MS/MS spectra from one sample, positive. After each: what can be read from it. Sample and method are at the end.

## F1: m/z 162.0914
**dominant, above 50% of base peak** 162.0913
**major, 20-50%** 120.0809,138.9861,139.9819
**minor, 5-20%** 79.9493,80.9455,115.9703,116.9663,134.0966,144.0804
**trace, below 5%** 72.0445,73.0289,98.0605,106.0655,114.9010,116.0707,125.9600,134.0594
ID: Precursor loses H2O to 144.0804, CO to 134.0966, C2H4 to 134.0594, C2H2O to 120.0809. Best ion formula, uncertain: C10H12NO+. RT 1.8 min.

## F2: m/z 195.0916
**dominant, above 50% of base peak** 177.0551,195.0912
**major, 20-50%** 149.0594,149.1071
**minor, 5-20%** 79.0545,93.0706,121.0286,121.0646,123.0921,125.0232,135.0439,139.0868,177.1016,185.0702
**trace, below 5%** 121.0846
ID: Best ion formula, uncertain: C13H11N2+. Another ion of the same compound would help confirm this. Some main peaks are unassigned, so the spectrum may be mixed. RT 1.8 min.

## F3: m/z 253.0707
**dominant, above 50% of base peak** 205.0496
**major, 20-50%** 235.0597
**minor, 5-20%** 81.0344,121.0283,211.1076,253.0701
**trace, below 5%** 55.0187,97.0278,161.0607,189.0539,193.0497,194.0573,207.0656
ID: Precursor loses H2O to 235.0597, C5H8O4 to 121.0283. Ion C12H13O6+, likely [M+H]+ of C12H12O6; structure open. RT 1.9 min.

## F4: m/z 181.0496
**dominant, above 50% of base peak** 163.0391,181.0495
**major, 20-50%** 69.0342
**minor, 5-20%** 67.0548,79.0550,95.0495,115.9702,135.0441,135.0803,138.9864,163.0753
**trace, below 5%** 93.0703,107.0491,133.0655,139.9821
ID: Precursor loses H2O to 163.0391, CH2O2 to 135.0441, C3H2O3 to 95.0495. Ion C9H9O4+, likely [M+H]+ of C9H8O4; structure open. RT 1.9 min.

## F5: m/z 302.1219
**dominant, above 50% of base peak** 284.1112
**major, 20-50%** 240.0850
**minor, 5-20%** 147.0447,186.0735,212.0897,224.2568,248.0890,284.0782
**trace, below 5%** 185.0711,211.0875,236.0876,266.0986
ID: Precursor loses H2O to 284.1112. Ion formula C16H17N2O4+; adduct and structure open. The selected precursor is its M+1 isotope peak. RT 1.9 min.

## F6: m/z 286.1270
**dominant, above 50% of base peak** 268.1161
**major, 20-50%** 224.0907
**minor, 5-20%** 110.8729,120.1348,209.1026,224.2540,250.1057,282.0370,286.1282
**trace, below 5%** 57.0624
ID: Precursor loses H2O to 268.1161, 2 H2O to 250.1057. Best ion formula, uncertain: C16H17N2O3+. The selected precursor is its M+1 isotope peak. RT 2.0 min.

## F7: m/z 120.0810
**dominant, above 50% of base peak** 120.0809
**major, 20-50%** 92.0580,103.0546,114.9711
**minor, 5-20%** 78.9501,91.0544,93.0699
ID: Precursor loses NH3 to 103.0546, HCN to 93.0699. Ion formula C8H10N+; adduct and structure open. RT 2.0 min.

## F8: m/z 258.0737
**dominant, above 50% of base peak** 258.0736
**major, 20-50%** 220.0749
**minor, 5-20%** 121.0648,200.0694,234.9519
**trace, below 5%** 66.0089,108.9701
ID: Ion formula C12H13NNaO4+; adduct and structure open. Another ion of the same compound would help confirm this. RT 2.0 min.

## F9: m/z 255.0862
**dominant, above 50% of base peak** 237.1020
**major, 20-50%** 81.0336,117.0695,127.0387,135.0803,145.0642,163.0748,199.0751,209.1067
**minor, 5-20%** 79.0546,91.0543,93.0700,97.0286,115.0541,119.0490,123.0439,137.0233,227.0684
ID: Precursor loses C5H8O4 to 123.0439, C6H8O6 to 79.0546. Small ions: 137.0233 C7H5O3+, 135.0803 C9H11O+, 81.0336 C5H5O+. Formula: undetermined. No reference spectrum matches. RT 2.1 min.

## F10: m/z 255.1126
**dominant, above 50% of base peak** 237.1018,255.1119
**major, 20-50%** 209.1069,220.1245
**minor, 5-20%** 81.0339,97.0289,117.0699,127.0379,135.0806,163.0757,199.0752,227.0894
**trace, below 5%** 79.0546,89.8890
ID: Precursor loses H2O to 237.1018, CH2O2 to 209.1069. Ion C15H15N2O2+, likely [M+H]+ of C15H14N2O2; structure open. RT 2.1 min.
Possible structures for C15H14N2O2 [M+H]+ (probability): 0.09 Oxopropaline G, Cc1cnc(C(=O)CCO)c2[nH]c3ccccc3c12; 0.06 O=C(O)CCCc1nccc2c1[nH]c1ccccc12 (in silico); 0.04 3-benzo[g]quinoxalin-3-ylpropane-1,2-diol, OCC(O)Cc1cnc2cc3ccccc3cc2n1; 0.03 Cc1cc(CO)[nH]c1C=C1C(=O)Nc2ccccc21; 0.03 CC(O)c1cccc2nc3c(CO)cccc3nc12 (in silico); 0.75 none of these

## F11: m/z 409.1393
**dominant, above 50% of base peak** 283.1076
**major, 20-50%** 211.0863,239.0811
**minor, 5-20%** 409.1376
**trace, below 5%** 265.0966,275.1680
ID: Best ion formula, uncertain: C22H21N2O6+. RT 2.1 min.

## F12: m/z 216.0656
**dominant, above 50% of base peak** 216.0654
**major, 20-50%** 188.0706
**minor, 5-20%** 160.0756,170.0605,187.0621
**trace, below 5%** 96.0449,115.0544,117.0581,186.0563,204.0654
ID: Precursor loses CO to 188.0706, CH2O to 186.0563, CH2O2 to 170.0605. Ion C12H10NO3+, likely [M+H]+ of C12H9NO3; structure open. RT 2.1 min.

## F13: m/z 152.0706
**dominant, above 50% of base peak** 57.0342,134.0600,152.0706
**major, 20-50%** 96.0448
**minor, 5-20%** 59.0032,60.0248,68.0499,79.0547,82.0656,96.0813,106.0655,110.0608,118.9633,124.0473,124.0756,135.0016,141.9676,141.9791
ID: Precursor loses H2O to 134.0600, CO to 124.0756, C2H2O to 110.0608, CH2O2 to 106.0655. Ion C8H10NO2+, likely [M+H]+ of C8H9NO2; structure open. RT 2.2 min.
Possible structures for C8H9NO2 [M+H]+ (probability): 0.48 5-propanoyl-1H-pyrrole-2-carbaldehyde, CCC(=O)c1ccc(C=O)[nH]1; 0.07 4-propanoyl-1H-pyrrole-2-carbaldehyde, CCC(=O)c1c[nH]c(C=O)c1; 0.06 1-(1H-pyrrol-2-yl)butane-1,2-dione, CCC(=O)C(=O)c1ccc[nH]1; 0.39 none of these

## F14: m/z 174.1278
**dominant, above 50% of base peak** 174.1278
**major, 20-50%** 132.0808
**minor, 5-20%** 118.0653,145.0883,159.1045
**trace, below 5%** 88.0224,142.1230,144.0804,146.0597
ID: Precursor loses C3H6 to 132.0808, C4H8 to 118.0653. [M+H]+ of C12H15N, probably 2,2,4-Trimethyl-1,2-dihydroquinoline, CC1=CC(C)(C)Nc2ccccc21. Likely class: Quinolines and derivatives. RT 2.2 min.
Possible structures for C12H15N [M+H]+ (probability): 0.84 2,2,4-Trimethyl-1,2-dihydroquinoline, CC1=CC(C)(C)Nc2ccccc21; 0.16 none of these

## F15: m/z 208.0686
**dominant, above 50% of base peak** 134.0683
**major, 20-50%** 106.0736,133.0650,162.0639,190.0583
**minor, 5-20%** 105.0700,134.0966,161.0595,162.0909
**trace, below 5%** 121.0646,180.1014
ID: Precursor loses H2O to 190.0583, CH2O2 to 162.0639, C2H2O3 to 134.0683. Ion formula C11H11O4+; adduct and structure open. The selected precursor is its M+1 isotope peak. RT 2.2 min.

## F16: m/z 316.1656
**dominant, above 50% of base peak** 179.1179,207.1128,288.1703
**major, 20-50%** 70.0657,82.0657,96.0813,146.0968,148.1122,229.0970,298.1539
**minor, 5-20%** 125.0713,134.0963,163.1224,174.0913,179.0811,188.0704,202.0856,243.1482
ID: Precursor loses CO to 288.1703. Ion C17H22N3O3+, likely [M+H]+ of C17H21N3O3; structure open. RT 2.3 min.

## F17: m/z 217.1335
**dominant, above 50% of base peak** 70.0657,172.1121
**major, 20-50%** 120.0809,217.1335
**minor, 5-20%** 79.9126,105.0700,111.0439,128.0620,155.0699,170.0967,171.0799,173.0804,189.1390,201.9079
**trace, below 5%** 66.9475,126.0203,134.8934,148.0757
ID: Precursor loses CH3NO to 172.1121. Ion C13H17N2O+, likely [M+H]+ of C13H16N2O; structure open. RT 2.3 min.

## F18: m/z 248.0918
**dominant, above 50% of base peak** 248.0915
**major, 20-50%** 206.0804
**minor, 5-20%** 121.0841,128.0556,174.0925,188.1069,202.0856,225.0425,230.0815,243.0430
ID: Precursor loses H2O to 230.0815, CH2O2 to 202.0856, C2H2O3 to 174.0925. Ion formula C13H14NO4+; adduct and structure open. A better scan would help confirm this. RT 2.3 min.

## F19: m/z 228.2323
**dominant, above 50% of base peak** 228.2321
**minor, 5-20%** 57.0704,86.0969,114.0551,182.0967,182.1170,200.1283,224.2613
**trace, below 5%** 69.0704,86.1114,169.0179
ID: Best ion formula, uncertain: C14H30NO+. RT 2.3 min.

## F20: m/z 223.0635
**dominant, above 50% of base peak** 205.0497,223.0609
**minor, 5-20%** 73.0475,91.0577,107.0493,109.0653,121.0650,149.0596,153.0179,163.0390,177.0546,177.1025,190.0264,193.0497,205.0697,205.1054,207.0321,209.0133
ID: Small ions: 121.0650 C8H9O+, 109.0653 C7H9O+, 107.0493 C7H7O+. Formula: undetermined. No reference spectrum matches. RT 2.4 min.

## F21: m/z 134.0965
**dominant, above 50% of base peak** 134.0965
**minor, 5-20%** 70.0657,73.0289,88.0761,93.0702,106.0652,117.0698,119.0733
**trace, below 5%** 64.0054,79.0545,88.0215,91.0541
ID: Precursor loses NH3 to 117.0698, C2H4 to 106.0652. Ion formula C9H12N+; adduct and structure open. RT 2.5 min.

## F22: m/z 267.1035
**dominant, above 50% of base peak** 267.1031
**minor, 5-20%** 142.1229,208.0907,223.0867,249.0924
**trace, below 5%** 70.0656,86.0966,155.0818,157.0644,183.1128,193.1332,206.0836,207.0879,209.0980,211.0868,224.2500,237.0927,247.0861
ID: Precursor loses H2O to 249.0924, CH2O to 237.0927. Formula: undetermined. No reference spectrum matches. RT 2.5 min.

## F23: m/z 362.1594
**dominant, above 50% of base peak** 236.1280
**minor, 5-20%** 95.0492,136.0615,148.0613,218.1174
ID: Best ion formula, uncertain: C19H24NO6+. A better scan would help confirm this. RT 2.5 min.

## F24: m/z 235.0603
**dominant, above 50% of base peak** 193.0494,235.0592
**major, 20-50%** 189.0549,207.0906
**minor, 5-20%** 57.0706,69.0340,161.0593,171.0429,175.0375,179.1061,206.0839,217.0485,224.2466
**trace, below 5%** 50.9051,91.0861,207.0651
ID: Precursor loses C2H2O to 193.0494, CH2O2 to 189.0549, C2H2O3 to 161.0593. Ion C12H11O5+, likely [M+H]+ of C12H10O5; structure open. RT 2.5 min.

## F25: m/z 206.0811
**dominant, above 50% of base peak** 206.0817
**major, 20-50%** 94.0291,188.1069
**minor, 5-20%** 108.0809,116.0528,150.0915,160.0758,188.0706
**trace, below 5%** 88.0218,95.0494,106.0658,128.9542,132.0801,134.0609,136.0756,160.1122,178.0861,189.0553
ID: Precursor loses H2O to 188.0706, CO to 178.0861, CH2O2 to 160.0758. Best ion formula, uncertain: C11H12NO3+. RT 2.5 min.

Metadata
The study covers: Botrytis cinerea, Bacillus subtilis
Instrument: Q Exactive HF
This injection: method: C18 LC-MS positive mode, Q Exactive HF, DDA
Study: Botrytis-Bacillus - Interaction
